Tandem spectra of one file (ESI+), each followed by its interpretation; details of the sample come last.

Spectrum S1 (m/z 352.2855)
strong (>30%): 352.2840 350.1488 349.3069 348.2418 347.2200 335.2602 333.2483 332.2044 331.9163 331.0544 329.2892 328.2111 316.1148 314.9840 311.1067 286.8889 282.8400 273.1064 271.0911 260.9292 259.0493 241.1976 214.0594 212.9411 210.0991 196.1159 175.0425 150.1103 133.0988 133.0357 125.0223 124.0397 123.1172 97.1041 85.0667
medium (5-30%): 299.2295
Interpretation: Composition C21H38NO3+; not identified further. This scan alone may not settle the call. Some main peaks are unassigned, so the spectrum may be mixed. RT = 585 s

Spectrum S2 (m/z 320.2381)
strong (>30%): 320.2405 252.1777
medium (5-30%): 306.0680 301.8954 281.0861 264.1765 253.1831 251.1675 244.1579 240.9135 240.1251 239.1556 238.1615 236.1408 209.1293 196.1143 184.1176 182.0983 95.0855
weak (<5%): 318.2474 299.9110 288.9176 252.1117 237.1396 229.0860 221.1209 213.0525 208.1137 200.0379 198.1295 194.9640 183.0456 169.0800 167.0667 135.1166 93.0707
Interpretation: Tentative composition C23H30N+. RT = 587 s.
Fragment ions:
93.0707 = C7H9+
95.0855 = C7H11+
135.1166 = C10H15+
182.0983 = C13H12N+
196.1143 = C14H14N+
198.1295 = C14H16N+
208.1137 = C15H14N+
238.1615 = C17H20N+ (loss of C6H10)
252.1777 = C18H22N+ (loss of C5H8)
264.1765 = C19H22N+ (loss of C4H8)
320.2405 = C23H30N+ (precursor)
Structure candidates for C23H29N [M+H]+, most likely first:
2,6-bis(4-methylpent-3-enyl)-4-phenylpyridine, CC(C)=CCCc1cc(-c2ccccc2)cc(CCC=C(C)C)n1, p=20%
other, p=80%

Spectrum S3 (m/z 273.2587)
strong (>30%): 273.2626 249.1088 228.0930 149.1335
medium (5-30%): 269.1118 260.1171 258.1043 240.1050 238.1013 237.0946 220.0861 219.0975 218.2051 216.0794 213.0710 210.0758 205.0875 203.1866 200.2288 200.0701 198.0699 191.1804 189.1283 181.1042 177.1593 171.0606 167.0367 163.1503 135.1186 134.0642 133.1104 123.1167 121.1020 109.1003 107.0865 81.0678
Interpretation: Fragments with one fitting formula: 163.1503 C12H19+, 149.1335 C11H17+, 135.1186 C10H15+, 121.1020 C9H13+, 107.0865 C8H11+. RT = 588 s

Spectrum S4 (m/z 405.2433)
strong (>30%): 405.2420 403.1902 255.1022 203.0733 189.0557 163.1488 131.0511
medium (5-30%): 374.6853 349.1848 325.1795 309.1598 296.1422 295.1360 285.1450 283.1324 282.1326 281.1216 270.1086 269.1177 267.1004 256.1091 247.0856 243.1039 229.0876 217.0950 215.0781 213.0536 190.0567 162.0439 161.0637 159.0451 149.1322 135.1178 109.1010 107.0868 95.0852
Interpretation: Fragments with one fitting formula: 163.1488 C12H19+, 135.1178 C10H15+, 107.0868 C8H11+. RT = 588 s

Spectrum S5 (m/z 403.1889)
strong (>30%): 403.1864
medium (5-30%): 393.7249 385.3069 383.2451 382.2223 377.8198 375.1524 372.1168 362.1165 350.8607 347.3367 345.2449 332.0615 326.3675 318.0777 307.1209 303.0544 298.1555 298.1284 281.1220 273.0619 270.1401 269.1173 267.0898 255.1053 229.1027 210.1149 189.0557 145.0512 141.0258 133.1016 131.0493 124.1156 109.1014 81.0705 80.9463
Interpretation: Tentative composition C24H28NaO4+. This ion alone may not settle the call. RT = 592 s

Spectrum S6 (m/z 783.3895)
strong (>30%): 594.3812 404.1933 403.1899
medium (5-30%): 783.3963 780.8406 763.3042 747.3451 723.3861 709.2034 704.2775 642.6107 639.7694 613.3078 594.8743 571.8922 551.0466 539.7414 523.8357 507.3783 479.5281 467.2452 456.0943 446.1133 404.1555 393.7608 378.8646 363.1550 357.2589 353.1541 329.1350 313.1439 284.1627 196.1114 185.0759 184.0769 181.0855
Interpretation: Tentative composition C48H56NaO8+. This scan alone may not settle the call. RT = 593 s.
Fragment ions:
613.3078 = C45H41O2+
783.3963 = C48H56NaO8+ (precursor)

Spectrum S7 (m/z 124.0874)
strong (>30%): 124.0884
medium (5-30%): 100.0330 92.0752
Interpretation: Tentative composition C6H10N3+. This scan alone may not settle the call. RT = 600 s

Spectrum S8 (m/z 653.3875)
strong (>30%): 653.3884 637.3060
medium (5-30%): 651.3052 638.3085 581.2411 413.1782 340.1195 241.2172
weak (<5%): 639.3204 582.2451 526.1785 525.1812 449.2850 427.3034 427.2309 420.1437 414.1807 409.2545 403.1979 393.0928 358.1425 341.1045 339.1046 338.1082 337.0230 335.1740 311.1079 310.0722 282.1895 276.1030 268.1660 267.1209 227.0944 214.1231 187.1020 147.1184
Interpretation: Composition C33H58NaO11+; not identified further. This scan alone may not settle the call. RT = 600 s

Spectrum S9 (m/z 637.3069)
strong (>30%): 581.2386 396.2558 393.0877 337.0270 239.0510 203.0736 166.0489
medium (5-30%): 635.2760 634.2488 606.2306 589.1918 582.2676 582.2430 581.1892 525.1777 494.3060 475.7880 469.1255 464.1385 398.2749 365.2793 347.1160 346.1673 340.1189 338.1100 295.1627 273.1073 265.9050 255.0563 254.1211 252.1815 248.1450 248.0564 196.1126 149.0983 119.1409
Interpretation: Tentative composition C23H46N6NaO13+. This scan alone may not settle the call. RT = 601 s.
Fragment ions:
166.0489 = C6H9NNaO3+
196.1126 = C14H14N+
248.1450 = C18H18N+
254.1211 = C16H16NO2+
464.1385 = C16H27NNaO13+
525.1777 = C15H30N6NaO13+
581.2386 = C19H38N6NaO13+ (loss of C4H8)
Structure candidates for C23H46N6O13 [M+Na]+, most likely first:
Neomycin, NCC1OC(OC2C(CO)OC(OC3C(O)C(N)CC(N)C3OC3OC(CN)C(O)C(O)C3N)C2O)C(N)C(O)C1O, p=16%
other, p=84%

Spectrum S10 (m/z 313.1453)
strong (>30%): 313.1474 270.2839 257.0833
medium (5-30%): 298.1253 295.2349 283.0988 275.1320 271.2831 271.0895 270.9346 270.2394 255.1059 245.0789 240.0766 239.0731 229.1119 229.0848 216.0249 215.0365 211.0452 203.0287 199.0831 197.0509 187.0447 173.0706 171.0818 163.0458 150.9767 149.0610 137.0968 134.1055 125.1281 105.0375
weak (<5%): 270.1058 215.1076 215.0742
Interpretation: Composition C19H21O4+; not identified further. This scan alone may not settle the call. RT = 603 s

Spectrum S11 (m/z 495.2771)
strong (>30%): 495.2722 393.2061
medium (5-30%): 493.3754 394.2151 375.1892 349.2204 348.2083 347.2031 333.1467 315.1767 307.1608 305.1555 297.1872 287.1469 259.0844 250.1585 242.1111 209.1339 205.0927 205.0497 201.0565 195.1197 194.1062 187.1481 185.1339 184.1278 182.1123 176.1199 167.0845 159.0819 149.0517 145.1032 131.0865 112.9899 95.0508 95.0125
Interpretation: Tentative composition C30H39O6+. This scan alone may not settle the call. RT = 605 s.
Fragment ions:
95.0125 = C5H3O2+
95.0508 = C6H7O+
131.0865 = C10H11+
145.1032 = C11H13+
159.0819 = C11H11O+
185.1339 = C14H17+
187.1481 = C14H19+
201.0565 = C12H9O3+
205.0497 = C11H9O4+
209.1339 = C16H17+
287.1469 = C21H19O+
297.1872 = C20H25O2+
305.1555 = C21H21O2+
315.1767 = C23H23O+
347.2031 = C24H27O2+
349.2204 = C24H29O2+
393.2061 = C25H29O4+
495.2722 = C30H39O6+ (precursor)

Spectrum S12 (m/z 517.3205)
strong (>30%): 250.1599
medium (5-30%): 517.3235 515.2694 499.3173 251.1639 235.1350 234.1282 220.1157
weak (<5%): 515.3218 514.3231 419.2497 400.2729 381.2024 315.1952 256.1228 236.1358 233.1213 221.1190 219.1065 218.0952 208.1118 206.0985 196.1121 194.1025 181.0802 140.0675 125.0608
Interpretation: Ion C36H41N2O+, likely [M+H]+ of C36H40N2O; structure open. RT = 607 s.
Fragment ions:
196.1121 = C14H14N+
234.1282 = C17H16N+
250.1599 = C18H20N+
499.3173 = C36H39N2+ (loss of H2O)

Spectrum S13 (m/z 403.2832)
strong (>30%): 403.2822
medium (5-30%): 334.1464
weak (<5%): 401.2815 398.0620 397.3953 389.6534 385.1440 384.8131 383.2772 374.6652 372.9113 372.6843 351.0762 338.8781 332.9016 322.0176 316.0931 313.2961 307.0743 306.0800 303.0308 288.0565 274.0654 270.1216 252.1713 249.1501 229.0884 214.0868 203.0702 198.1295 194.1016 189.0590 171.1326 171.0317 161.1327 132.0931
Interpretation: Tentative composition C23H40NaO4+. This ion alone may not settle the call. RT = 609 s

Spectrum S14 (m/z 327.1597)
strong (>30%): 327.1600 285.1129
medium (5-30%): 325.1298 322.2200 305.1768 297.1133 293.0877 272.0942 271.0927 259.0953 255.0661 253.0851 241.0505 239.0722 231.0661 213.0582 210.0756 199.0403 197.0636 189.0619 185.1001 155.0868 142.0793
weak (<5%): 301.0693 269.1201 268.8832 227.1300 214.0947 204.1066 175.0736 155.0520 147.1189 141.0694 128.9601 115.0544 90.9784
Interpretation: Ion C20H23O4+, likely [M+H]+ of C20H22O4; structure open. RT = 609 s.
Fragment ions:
115.0544 = C9H7+
141.0694 = C11H9+
147.1189 = C11H15+
155.0868 = C12H11+
199.0403 = C12H7O3+
227.1300 = C12H19O4+
231.0661 = C13H11O4+ (loss of C7H12)
239.0722 = C15H11O3+ (loss of C5H12O)
241.0505 = C14H9O4+ (loss of C6H14)
253.0851 = C16H13O3+ (loss of C4H10O)
255.0661 = C15H11O4+ (loss of C5H12)
269.1201 = C17H17O3+ (loss of C3H6O)
285.1129 = C17H17O4+ (loss of C3H6)
297.1133 = C18H17O4+ (loss of C2H6)
327.1600 = C20H23O4+ (precursor)
Structure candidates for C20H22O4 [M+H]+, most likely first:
Dentatin, C=CC(C)(C)c1c2c(c(OC)c3ccc(=O)oc13)C=CC(C)(C)O2, p=24%
C=CC(C)(C)c1c(OC)c2c(c3ccc(=O)oc13)OC(C)(C)C=C2, p=6%
other, p=70%

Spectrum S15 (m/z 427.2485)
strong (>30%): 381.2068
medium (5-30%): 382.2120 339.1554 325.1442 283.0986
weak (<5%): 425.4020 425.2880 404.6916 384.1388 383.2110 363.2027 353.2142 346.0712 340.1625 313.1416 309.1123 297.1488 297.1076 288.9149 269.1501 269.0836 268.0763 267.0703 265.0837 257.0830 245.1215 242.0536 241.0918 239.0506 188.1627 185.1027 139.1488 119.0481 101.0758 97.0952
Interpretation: Tentative composition C26H35O5+. This scan alone may not settle the call. RT = 615 s.
Fragment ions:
257.0830 = C15H13O4+
283.0986 = C17H15O4+
325.1442 = C20H21O4+
381.2068 = C24H29O4+ (loss of C2H6O)

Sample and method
Sample origin: Citrus sinensis
Acquired on: maXis 4G
Preparation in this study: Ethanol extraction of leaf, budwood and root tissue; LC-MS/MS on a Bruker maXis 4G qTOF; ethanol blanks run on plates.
Sample metadata: setting: orchard grove; extract: ethanol; disease rating: 3.5; health: Sick; strain: Hamlin scion; genotype: rootstock Swingle; material: Roots
Data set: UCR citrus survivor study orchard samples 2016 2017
